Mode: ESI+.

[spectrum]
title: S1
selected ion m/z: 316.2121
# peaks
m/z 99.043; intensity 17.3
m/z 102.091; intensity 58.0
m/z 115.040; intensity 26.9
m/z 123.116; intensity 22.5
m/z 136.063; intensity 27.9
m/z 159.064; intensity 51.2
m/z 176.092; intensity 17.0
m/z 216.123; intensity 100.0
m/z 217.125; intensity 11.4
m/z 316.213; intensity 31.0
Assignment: Likely formula C16H29NO5 ([M+H]+, ion C16H30NO5+). Class: Fatty Acyls. Confidence 0.88. Observed at 0.3 min.
Fragment ions: 99.043 C5H7O2+; 102.091 C5H12NO+; 123.116 C9H15+; 159.064 C7H11O4+; 176.092 C7H14NO4+; 216.123 C10H18NO4+; 316.213 C16H30NO5+ (precursor)
Ranked candidates for C16H29NO5 [M+H]+: COC(=O)CCC(=O)OCCN1C(C)(C)CC(O)CC1(C)C (0.43); C=C(CC(=O)OC)OOCCN1C(C)(C)CC(O)CC1(C)C (0.17); other (0.40)

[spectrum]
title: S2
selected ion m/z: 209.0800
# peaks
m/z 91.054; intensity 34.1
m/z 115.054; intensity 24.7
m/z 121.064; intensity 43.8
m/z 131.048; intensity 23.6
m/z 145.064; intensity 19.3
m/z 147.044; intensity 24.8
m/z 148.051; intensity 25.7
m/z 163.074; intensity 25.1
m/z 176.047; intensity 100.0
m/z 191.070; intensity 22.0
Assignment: Likely formula C11H12O4 ([M+H]+, ion C11H13O4+). Confidence 0.98. Observed at 1.3 min.
Fragment ions: 91.054 C7H7+; 115.054 C9H7+ (C2H6O4 lost); 121.064 C8H9O+ (C3H4O3 lost); 131.048 C9H7O+ (C2H6O3 lost); 145.064 C10H9O+ (CH2O2 + H2O lost); 147.044 C9H7O2+ (C2H6O2 lost); 148.051 C9H8O2+•; 163.074 C10H11O2+ (CH2O2 lost); 191.070 C11H11O3+ (H2O lost)

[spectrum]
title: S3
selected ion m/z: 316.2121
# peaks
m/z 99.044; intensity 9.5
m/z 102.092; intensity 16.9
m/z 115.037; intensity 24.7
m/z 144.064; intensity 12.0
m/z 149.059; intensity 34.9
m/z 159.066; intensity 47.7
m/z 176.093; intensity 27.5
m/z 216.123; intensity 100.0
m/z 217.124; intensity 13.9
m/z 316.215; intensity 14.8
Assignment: The ion is C16H30NO5+. A better scan would help confirm this. Observed at 1.6 min.

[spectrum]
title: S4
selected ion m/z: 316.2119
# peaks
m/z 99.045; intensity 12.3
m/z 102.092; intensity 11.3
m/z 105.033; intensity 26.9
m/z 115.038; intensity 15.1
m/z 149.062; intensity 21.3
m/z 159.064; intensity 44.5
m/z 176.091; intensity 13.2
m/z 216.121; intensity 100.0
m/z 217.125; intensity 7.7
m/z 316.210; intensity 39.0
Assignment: Tentatively COC(=O)CCC(=O)OCCN1C(C)(C)CC(O)CC1(C)C (C16H29NO5, [M+H]+). Class: Fatty Acyls. A better scan would help confirm this. Confidence 0.67. Observed at 1.6 min.
Fragment ions: 102.092 C5H12NO+; 105.033 C7H5O+; 115.038 C5H7O3+; 159.064 C7H11O4+; 176.091 C7H14NO4+; 216.121 C10H18NO4+; 316.210 C16H30NO5+ (precursor)
Ranked candidates for C16H29NO5 [M+H]+: COC(=O)CCC(=O)OCCN1C(C)(C)CC(O)CC1(C)C (0.67); C=C(CC(=O)OC)OOCCN1C(C)(C)CC(O)CC1(C)C (0.03); other (0.30)

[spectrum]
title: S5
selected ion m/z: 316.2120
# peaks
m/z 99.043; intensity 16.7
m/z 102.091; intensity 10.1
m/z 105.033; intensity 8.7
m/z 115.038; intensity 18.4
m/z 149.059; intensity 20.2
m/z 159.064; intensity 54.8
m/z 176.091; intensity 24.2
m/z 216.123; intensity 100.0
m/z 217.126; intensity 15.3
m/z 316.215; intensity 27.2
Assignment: Tentatively COC(=O)CCC(=O)OCCN1C(C)(C)CC(O)CC1(C)C (C16H29NO5, [M+H]+). Confidence 0.53. Observed at 1.6 min.
Fragment ions: 99.043 C5H7O2+; 102.091 C5H12NO+; 105.033 C7H5O+; 115.038 C5H7O3+; 149.059 C9H9O2+; 159.064 C7H11O4+; 176.091 C7H14NO4+; 216.123 C10H18NO4+
Ranked candidates for C16H29NO5 [M+H]+: COC(=O)CCC(=O)OCCN1C(C)(C)CC(O)CC1(C)C (0.53); C=C(CC(=O)OC)OOCCN1C(C)(C)CC(O)CC1(C)C (0.06); COC(=O)CCC(=O)OCCN1C(C)(C)CCC(O)C1(C)C (0.03); other (0.38)

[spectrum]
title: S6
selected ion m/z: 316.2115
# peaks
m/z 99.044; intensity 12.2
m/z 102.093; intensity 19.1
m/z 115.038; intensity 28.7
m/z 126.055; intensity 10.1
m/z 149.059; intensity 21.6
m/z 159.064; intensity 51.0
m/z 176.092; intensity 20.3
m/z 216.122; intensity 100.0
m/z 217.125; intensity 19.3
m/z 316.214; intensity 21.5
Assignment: Ion formula probably C16H30NO5+. A better scan would help confirm this. Confidence 0.70. Observed at 1.7 min.
Fragment ions: 99.044 C5H7O2+; 115.038 C5H7O3+; 126.055 C6H8NO2+; 149.059 C9H9O2+; 159.064 C7H11O4+; 176.092 C7H14NO4+; 216.122 C10H18NO4+; 316.214 C16H30NO5+ (precursor)
Ranked candidates for C16H29NO5 [M+H]+: COC(=O)CCC(=O)OCCN1C(C)(C)CC(O)CC1(C)C (0.26); other (0.74)

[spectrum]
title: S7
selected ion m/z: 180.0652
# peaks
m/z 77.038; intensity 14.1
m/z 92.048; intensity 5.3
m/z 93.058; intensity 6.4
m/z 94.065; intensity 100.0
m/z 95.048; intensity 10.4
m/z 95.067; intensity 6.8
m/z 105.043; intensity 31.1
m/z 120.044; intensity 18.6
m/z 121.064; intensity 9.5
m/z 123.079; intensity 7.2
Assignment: Likely 4-Acetamidobenzoic acid, CC(=O)Nc1ccc(C(=O)O)cc1 (C9H9NO3, [M+H]+). Class: Benzene and substituted derivatives. Confidence 0.82. Observed at 2.2 min.
Fragment ions: 77.038 C6H5+ phenyl; 94.065 C6H8N+ (C3H2O3 lost); 120.044 C7H6NO+ (C2H4O2 lost); 121.064 C8H9O+ (CHNO2 lost)
Ranked candidates for C9H9NO3 [M+H]+: 4-Acetamidobenzoic acid, CC(=O)Nc1ccc(C(=O)O)cc1 (0.82); other (0.18)

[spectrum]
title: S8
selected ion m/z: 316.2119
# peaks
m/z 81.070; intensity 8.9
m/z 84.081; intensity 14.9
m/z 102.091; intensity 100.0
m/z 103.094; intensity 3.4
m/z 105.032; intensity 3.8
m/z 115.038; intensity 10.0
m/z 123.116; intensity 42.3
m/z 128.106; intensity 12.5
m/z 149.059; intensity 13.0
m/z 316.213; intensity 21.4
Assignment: Likely formula C16H29NO5 ([M+H]+, ion C16H30NO5+). Class: Fatty Acyls. Confidence 0.90. Observed at 2.3 min.
Fragment ions: 81.070 C6H9+; 84.081 C5H10N+; 102.091 C5H12NO+; 115.038 C5H7O3+; 123.116 C9H15+; 128.106 C7H14NO+; 149.059 C9H9O2+; 316.213 C16H30NO5+ (precursor)
Ranked candidates for C16H29NO5 [M+H]+: COC(=O)CCC(=O)OCCN1C(C)(C)CC(O)CC1(C)C (0.11); CC1(C)CC(OC(=O)CCCC(=O)O)CC(C)(C)N1CCO (in silico) (0.03); COC(=O)CCC(=O)OC1CC(C)(C)N(CCO)C(C)(C)C1 (in silico) (0.03); other (0.83)

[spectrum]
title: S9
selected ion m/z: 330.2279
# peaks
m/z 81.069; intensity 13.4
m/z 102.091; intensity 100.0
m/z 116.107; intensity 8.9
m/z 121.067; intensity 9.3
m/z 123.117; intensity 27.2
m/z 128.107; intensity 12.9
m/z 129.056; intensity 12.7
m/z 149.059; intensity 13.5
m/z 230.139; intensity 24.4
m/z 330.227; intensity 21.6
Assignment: Likely formula C17H31NO5 ([M+H]+, ion C17H32NO5+). Confidence 0.74. Observed at 2.5 min.
Fragment ions: 81.069 C6H9+; 102.091 C5H12NO+; 116.107 C6H14NO+; 123.117 C9H15+; 128.107 C7H14NO+; 129.056 C9H7N+•; 149.059 C9H9O2+; 230.139 C11H20NO4+; 330.227 C17H32NO5+ (precursor)
Ranked candidates for C17H31NO5 [M+H]+: CCOC(=O)CCC(=O)OC1CC(C)(C)N(CCO)C(C)(C)C1 (in silico) (0.19); other (0.81)

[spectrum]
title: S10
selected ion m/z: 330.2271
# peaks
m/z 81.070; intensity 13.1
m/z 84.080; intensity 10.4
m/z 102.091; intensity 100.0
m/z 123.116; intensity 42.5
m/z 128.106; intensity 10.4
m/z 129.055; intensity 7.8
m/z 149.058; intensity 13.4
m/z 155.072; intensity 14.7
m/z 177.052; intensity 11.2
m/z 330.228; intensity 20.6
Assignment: Likely formula C17H31NO5 ([M+H]+, ion C17H32NO5+). Confidence 0.75. Observed at 2.6 min.
Fragment ions: 81.070 C6H9+; 84.080 C5H10N+; 102.091 C5H12NO+; 123.116 C9H15+; 128.106 C7H14NO+; 129.055 C6H9O3+; 155.072 C11H9N+•; 330.228 C17H32NO5+ (precursor)
Ranked candidates for C17H31NO5 [M+H]+: CCOC(=O)CCC(=O)OC1CC(C)(C)N(CCO)C(C)(C)C1 (in silico) (0.19); other (0.81)

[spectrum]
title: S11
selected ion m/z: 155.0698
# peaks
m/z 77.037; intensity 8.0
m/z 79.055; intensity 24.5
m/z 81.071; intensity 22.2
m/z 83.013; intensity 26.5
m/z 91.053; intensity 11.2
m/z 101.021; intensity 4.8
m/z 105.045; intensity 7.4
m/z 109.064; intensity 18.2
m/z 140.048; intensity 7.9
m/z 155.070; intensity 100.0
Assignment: Likely formula C8H10O3 ([M+H]+, ion C8H11O3+). Class: Pyrans. A better scan would help confirm this. Confidence 0.93. Observed at 2.6 min.
Fragment ions: 77.037 C6H5+ (C2H6O3 lost); 79.055 C6H7+ (C2H4O3 lost); 83.013 C4H3O2+ (C4H8O lost); 91.053 C7H7+ (CH2O2 + H2O lost); 109.064 C7H9O+ (CH2O2 lost); 155.070 C8H11O3+ (precursor)
Ranked candidates for C8H10O3 [M+H]+: 4-hydroxy-3,5,6-trimethyl-2H-pyran-2-one, Cc1oc(=O)c(C)c(O)c1C (0.30); 3-hydroxy-2,5,6-trimethylpyran-4-one, Cc1oc(C)c(O)c(=O)c1C (0.05); Marilactone, CCc1cc(O)c(C)c(=O)o1 (0.04); other (0.61)

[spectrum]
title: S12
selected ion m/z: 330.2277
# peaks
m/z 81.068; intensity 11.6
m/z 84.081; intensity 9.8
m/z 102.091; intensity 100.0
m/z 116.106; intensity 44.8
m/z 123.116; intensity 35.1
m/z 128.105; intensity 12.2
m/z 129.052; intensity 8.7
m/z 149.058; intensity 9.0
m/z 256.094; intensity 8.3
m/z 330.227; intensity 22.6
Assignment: Likely formula C17H31NO5 ([M+H]+, ion C17H32NO5+). Confidence 0.76. Observed at 2.7 min.
Fragment ions: 84.081 C5H10N+; 102.091 C5H12NO+; 116.106 C6H14NO+; 123.116 C9H15+; 149.058 C9H9O2+; 330.227 C17H32NO5+ (precursor)
Ranked candidates for C17H31NO5 [M+H]+: CCOC(=O)CCC(=O)OC1CC(C)(C)N(CCO)C(C)(C)C1 (in silico) (0.19); other (0.81)

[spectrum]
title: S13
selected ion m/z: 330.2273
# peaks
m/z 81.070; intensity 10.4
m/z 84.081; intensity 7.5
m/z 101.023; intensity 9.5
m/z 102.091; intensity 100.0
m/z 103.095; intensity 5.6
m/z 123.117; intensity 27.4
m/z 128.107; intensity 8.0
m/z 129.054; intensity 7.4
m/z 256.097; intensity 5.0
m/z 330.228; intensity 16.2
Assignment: Likely formula C17H31NO5 ([M+H]+, ion C17H32NO5+). Class: Fatty Acyls. Confidence 0.88. Observed at 2.7 min.
Fragment ions: 81.070 C6H9+; 84.081 C5H10N+; 101.023 C4H5O3+; 102.091 C5H12NO+; 123.117 C9H15+; 128.107 C7H14NO+; 129.054 C6H9O3+; 330.228 C17H32NO5+ (precursor)
Ranked candidates for C17H31NO5 [M+H]+: CCOC(=O)CCC(=O)OC1CC(C)(C)N(CCO)C(C)(C)C1 (in silico) (0.20); CCOC(=O)CCC(=O)OC(C)N1C(C)(C)CC(O)CC1(C)C (0.03); other (0.77)

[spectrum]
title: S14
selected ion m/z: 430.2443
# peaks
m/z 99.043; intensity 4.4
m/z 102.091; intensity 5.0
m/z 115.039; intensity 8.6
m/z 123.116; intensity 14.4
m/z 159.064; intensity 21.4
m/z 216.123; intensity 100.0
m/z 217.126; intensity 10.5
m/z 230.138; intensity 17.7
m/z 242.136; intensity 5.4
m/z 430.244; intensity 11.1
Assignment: Likely COC(=O)CCC(=O)OCCN1C(C)(C)CC(OC(=O)CCC(=O)OC)CC1(C)C (C21H35NO8, [M+H]+). Class: Carboxylic acids and derivatives. Confidence 0.77. Observed at 2.9 min.
Fragment ions: 99.043 C5H7O2+; 102.091 C5H12NO+; 115.039 C5H7O3+ from *C(=O)CCC(=O)OC; 123.116 C9H15+; 159.064 C7H11O4+ from *CCOC(=O)CCC(=O)OC; 216.123 C10H18NO4+; 230.138 C11H20NO4+; 430.244 C21H36NO8+ (precursor)
Ranked candidates for C21H35NO8 [M+H]+: COC(=O)CCC(=O)OCCN1C(C)(C)CC(OC(=O)CCC(=O)OC)CC1(C)C (0.77); other (0.23)

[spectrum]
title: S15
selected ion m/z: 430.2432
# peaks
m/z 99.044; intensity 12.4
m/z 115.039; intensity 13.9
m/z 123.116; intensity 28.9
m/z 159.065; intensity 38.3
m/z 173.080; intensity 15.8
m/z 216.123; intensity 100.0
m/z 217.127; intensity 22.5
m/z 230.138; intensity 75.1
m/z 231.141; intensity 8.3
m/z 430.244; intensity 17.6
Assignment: Likely formula C21H35NO8 ([M+H]+, ion C21H36NO8+). Confidence 0.81. Observed at 2.9 min.
Fragment ions: 99.044 C5H7O2+; 115.039 C5H7O3+; 123.116 C9H15+; 159.065 C7H11O4+; 173.080 C8H13O4+; 216.123 C10H18NO4+; 230.138 C11H20NO4+; 430.244 C21H36NO8+ (precursor)
Ranked candidates for C21H35NO8 [M+H]+: COC(=O)CCC(=O)OCCN1C(C)(C)CC(OC(=O)CCC(=O)OC)CC1(C)C (0.49); CC1(C)CC(OC(=O)CCCC(=O)O)CC(C)(C)N1CCOC(=O)CCCC(=O)O (in silico) (0.03); other (0.48)

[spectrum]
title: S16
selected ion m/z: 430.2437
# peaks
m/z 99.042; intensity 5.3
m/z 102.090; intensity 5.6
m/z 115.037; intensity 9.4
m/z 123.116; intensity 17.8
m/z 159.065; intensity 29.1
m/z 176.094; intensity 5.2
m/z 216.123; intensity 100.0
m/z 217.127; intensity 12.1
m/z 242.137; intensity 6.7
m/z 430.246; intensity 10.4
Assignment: Likely COC(=O)CCC(=O)OCCN1C(C)(C)CC(OC(=O)CCC(=O)OC)CC1(C)C (C21H35NO8, [M+H]+). Class: Carboxylic acids and derivatives. Confidence 0.78. Observed at 2.9 min.
Fragment ions: 102.090 C5H12NO+; 123.116 C9H15+; 159.065 C7H11O4+ from *CCOC(=O)CCC(=O)OC; 216.123 C10H18NO4+; 242.137 C12H20NO4+; 430.246 C21H36NO8+ (precursor)
Ranked candidates for C21H35NO8 [M+H]+: COC(=O)CCC(=O)OCCN1C(C)(C)CC(OC(=O)CCC(=O)OC)CC1(C)C (0.78); other (0.22)

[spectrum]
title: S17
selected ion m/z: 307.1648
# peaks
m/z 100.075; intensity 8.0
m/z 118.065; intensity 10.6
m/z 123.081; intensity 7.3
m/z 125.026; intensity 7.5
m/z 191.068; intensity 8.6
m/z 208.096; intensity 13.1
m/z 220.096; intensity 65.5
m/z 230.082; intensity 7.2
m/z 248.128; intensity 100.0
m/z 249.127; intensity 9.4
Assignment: Likely formula C16H22N2O4 ([M+H]+, ion C16H23N2O4+). Observed at 3.0 min.

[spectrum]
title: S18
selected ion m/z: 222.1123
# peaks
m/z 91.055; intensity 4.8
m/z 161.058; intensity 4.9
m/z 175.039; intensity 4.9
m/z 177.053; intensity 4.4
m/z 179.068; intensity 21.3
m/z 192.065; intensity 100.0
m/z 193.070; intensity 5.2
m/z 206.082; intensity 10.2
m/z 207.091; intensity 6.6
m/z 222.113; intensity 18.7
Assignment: Likely formula C12H15NO3 ([M+H]+, ion C12H16NO3+). Confidence 0.87. Observed at 3.0 min.
Fragment ions: 91.055 C7H7+; 161.058 C10H9O2+ (C2H7NO lost); 177.053 C10H9O3+ (C2H7N lost); 192.065 C10H10NO3+ (C2H6 lost); 222.113 C12H16NO3+ (precursor)
Ranked candidates for C12H15NO3 [M+H]+: hydrocotarnine, COc1c2c(cc3c1OCO3)CCN(C)C2 (0.17); 5,6,7-trimethoxy-3,4-dihydroisoquinoline, COc1cc2c(c(OC)c1OC)CCN=C2 (0.07); 6,7,8-trimethoxy-3,4-dihydroisoquinoline, COc1cc2c(c(OC)c1OC)C=NCC2 (0.06); COc1c(O)cc2c(c1OC)C(C)NC=C2 (in silico) (0.03); other (0.67)

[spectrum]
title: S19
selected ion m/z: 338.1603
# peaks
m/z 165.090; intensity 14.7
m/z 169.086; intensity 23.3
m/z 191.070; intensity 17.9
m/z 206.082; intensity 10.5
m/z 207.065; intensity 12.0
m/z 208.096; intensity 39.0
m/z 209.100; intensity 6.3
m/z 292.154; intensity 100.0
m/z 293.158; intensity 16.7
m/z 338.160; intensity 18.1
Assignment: Likely formula C17H23NO6 ([M+H]+, ion C17H24NO6+). Confidence 0.80. Observed at 3.1 min.
Fragment ions: 165.090 C10H13O2+; 169.086 C9H13O3+; 191.070 C11H11O3+; 207.065 C11H11O4+; 208.096 C11H14NO3+; 292.154 C16H22NO4+ (CH2O2 lost); 338.160 C17H24NO6+ (precursor)

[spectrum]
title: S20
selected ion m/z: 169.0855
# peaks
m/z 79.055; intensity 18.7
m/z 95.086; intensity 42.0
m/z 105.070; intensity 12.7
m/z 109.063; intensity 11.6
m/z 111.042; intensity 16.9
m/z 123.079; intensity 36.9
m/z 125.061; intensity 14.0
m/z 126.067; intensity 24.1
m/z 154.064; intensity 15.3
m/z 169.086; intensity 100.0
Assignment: The ion is C9H13O3+. A better scan would help confirm this. Observed at 3.1 min.

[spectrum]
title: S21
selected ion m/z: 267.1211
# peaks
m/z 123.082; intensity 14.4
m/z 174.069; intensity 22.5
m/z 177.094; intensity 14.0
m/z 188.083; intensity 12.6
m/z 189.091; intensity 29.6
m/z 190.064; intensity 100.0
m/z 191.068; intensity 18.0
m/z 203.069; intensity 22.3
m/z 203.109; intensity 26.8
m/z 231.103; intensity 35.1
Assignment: Ion formula probably C14H19O5+. A better scan would help confirm this. Observed at 3.1 min.

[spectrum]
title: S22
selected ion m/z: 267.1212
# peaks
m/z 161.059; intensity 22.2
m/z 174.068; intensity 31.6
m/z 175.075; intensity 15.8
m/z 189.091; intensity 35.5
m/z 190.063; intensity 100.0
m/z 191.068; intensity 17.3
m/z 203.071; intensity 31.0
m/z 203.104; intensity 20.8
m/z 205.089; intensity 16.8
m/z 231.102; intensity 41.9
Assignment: Ion formula probably C14H19O5+. A better scan would help confirm this. Confidence 0.69. Observed at 3.2 min.
Fragment ions: 161.059 C10H9O2+; 174.068 C11H10O2+•; 175.075 C11H11O2+ (C3H8O3 lost); 189.091 C12H13O2+ (C2H6O3 lost); 190.063 C11H10O3+•
Ranked candidates for C14H18O5 [M+H]+: CCC(=O)C(C)C(=O)C(C)c1cc(O)c(C)c(=O)o1 (in silico) (0.13); other (0.87)

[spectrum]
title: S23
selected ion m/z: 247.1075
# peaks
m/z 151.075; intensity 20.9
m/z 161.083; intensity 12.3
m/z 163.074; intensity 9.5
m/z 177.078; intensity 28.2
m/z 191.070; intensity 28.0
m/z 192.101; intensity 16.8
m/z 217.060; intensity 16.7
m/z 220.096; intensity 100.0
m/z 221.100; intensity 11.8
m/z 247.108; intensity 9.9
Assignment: Tentatively COc1ccc(OC)c2c1CCN(CC#N)C2=O or a related isomer (C13H14N2O3, [M+H]+). Confidence 0.50. Observed at 3.2 min.
Fragment ions: 151.075 C9H11O2+ (C4H4N2O lost); 161.083 C10H11NO+•; 163.074 C10H11O2+ (C3H4N2O lost); 177.078 C10H11NO2+•; 191.070 C11H11O3+ (C2H4N2 lost); 192.101 C11H14NO2+ (C2HNO lost); 217.060 C11H9N2O3+ (C2H6 lost); 220.096 C12H14NO3+ (HCN lost); 247.108 C13H15N2O3+ (precursor)
Ranked candidates for C13H14N2O3 [M+H]+: COc1ccc(OC)c2c1CCN(CC#N)C2=O (0.32); other (0.68)

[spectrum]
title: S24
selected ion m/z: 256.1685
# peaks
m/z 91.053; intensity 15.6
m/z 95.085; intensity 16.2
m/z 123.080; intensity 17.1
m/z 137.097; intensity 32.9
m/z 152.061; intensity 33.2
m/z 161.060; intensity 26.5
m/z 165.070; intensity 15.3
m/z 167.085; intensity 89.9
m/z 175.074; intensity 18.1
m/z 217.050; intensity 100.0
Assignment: Ion formula probably C17H22NO+. Observed at 3.4 min.

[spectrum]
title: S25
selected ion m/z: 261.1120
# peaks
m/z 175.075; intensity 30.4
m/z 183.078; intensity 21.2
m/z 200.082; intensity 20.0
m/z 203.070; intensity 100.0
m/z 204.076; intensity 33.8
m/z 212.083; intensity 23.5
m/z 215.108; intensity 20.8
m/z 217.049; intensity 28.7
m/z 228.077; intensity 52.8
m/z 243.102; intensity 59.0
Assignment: Likely formula C15H16O4 ([M+H]+, ion C15H17O4+). Confidence 0.81. Observed at 3.4 min.
Fragment ions: 175.075 C11H11O2+ (C4H6O2 lost); 200.082 C13H12O2+•; 203.070 C12H11O3+ (C3H6O lost); 212.083 C14H12O2+•; 217.049 C12H9O4+ (C3H8 lost); 228.077 C14H12O3+•

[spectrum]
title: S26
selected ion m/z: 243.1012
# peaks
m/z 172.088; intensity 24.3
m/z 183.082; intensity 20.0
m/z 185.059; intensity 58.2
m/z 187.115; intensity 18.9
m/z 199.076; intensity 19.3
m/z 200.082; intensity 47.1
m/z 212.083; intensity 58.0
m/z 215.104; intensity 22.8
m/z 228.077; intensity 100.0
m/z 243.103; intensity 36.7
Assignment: Likely formula C15H14O3 ([M+H]+, ion C15H15O3+). Confidence 0.86. Observed at 3.4 min.
Fragment ions: 172.088 C12H12O+•; 185.059 C12H9O2+ (C3H6O lost); 200.082 C13H12O2+•; 212.083 C14H12O2+•; 228.077 C14H12O3+•; 243.103 C15H15O3+ (precursor)

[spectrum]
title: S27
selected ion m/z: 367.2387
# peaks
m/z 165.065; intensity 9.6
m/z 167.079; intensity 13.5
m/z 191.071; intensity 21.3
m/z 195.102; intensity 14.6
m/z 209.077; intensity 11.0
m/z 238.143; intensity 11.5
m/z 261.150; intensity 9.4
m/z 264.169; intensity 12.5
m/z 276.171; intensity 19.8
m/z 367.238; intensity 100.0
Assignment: The ion is C23H31N2O2+. A better scan would help confirm this. Observed at 3.5 min.

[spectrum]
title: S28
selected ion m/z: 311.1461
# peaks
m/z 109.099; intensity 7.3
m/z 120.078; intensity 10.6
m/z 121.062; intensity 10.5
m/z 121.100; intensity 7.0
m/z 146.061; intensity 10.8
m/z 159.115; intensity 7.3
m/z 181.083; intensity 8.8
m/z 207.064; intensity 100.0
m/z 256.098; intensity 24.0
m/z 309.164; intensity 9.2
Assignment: Ion formula probably C14H24NaO6+. Observed at 3.5 min.

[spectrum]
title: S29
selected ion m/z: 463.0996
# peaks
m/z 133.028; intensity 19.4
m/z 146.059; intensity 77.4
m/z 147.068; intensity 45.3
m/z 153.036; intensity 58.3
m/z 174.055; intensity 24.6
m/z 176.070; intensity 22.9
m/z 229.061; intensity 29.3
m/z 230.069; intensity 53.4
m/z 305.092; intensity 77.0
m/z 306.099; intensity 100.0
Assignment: Likely formula C21H22N2O6S2 ([M+H]+, ion C21H23N2O6S2+). Confidence 0.75. Observed at 3.9 min.
Fragment ions: 133.028 C8H5O2+; 146.059 C9H8NO+; 147.068 C9H9NO+•; 153.036 C8H9OS+; 174.055 C10H8NO2+; 176.070 C10H10NO2+; 305.092 C18H13N2O3+

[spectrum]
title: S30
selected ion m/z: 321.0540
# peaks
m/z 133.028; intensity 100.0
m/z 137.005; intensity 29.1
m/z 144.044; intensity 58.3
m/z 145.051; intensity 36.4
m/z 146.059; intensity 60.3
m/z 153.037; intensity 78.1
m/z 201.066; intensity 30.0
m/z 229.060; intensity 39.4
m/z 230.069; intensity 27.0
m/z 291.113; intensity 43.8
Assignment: Tentative formulas, best first: C14H13N2O5S+, score 0.28. Observed at 3.9 min.

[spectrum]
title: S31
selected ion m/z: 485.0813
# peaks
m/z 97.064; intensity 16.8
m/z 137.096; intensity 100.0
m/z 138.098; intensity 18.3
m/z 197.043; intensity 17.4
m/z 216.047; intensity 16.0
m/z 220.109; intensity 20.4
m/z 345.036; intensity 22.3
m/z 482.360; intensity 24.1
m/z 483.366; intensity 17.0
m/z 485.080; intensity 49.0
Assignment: Ion formula probably C21H22N2NaO6S2+. This ion alone may not settle the call. Confidence 0.70. Observed at 3.9 min.
Fragment ions: 97.064 C6H9O+; 137.096 C9H13O+; 220.109 C14H15NNa+; 485.080 C21H22N2NaO6S2+ (precursor)

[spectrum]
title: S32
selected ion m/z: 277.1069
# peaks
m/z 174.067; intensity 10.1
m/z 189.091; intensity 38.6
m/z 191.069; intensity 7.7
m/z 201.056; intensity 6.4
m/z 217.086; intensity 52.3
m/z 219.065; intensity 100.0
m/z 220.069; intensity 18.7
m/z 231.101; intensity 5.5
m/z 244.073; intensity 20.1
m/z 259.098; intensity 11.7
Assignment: Likely formula C15H16O5 ([M+H]+, ion C15H17O5+). Confidence 0.87. Observed at 4.1 min.
Fragment ions: 174.067 C11H10O2+•; 189.091 C12H13O2+ (C3H4O3 lost); 191.069 C11H11O3+ (C4H6O2 lost); 217.086 C13H13O3+ (C2H4O2 lost); 219.065 C12H11O4+ (C3H6O lost); 231.101 C14H15O3+ (CH2O2 lost)
Ranked candidates for C15H16O5 [M+H]+: COc1cc(O)c2c(c1)C(=O)C(CC(C)=O)C(C)C2=O (in silico) (0.18); other (0.82)

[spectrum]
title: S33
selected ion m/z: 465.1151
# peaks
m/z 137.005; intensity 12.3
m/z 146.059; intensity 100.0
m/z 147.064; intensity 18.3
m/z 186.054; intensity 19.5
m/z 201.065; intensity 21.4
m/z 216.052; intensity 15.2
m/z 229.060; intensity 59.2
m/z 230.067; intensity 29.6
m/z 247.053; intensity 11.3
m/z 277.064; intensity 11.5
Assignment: Tentative formulas, best first: C21H25N2O6S2+, score 0.13. Observed at 4.2 min.

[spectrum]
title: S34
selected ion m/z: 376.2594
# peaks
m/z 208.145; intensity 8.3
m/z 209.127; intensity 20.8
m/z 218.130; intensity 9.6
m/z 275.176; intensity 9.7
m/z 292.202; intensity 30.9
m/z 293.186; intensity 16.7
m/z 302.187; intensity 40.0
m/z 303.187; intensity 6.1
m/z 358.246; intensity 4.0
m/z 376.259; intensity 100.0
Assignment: Tentatively CC(C)(C)C(=O)Nc1cc(NC(=O)C(C)(C)C)cc(NC(=O)C(C)(C)C)c1 (C21H33N3O3, [M+H]+). Class: Benzene and substituted derivatives. Confidence 0.69. Observed at 4.5 min.
Fragment ions: 208.145 C13H20O2+•; 209.127 C11H17N2O2+; 218.130 C14H18O2+•; 292.202 C16H26N3O2+ (C5H8O lost); 293.186 C16H25N2O3+ (C5H9N lost); 302.187 C19H26O3+•; 358.246 C21H32N3O2+ (H2O lost); 376.259 C21H34N3O3+ (precursor)
Ranked candidates for C21H33N3O3 [M+H]+: CC(C)(C)C(=O)Nc1cc(NC(=O)C(C)(C)C)cc(NC(=O)C(C)(C)C)c1 (0.69); other (0.31)

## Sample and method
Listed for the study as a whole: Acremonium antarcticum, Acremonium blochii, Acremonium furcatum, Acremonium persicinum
Mass spectrometer: impact HD
Preparation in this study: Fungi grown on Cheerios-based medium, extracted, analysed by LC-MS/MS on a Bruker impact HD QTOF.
Medium: Cheerios-based medium
Method: LC-MS/MS, Bruker impact HD
Title: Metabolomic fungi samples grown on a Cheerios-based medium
Tags: Metabolomic, fungi, Microbes, Cheerios
